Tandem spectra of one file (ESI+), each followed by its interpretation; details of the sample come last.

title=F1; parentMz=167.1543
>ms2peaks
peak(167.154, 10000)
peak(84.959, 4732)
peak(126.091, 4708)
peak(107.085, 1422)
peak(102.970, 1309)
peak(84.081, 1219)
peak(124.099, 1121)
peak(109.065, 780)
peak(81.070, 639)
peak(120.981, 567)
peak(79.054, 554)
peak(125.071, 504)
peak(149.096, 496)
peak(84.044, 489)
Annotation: Best ion formula, uncertain: C10H19N2+. The call may need more than this one scan. RT 213 s.

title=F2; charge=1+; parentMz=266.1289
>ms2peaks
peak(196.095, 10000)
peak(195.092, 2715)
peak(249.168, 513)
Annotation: Best ion formula, uncertain: C16H16N3O+. The call may need more than this one scan. Some main peaks are unassigned, so the spectrum may be mixed. RT 214 s.

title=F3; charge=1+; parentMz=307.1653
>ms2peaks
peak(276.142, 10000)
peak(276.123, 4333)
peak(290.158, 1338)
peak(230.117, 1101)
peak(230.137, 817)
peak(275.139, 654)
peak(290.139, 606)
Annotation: Best ion formula, uncertain: C16H23N2O4+. Some main peaks are unassigned, so the spectrum may be mixed. RT 212 s.

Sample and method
Acquired on: Orbitrap Fusion Lumos
Sample metadata: material: algal extract; method: positive mode, MS2, Orbitrap Fusion Lumos
Project: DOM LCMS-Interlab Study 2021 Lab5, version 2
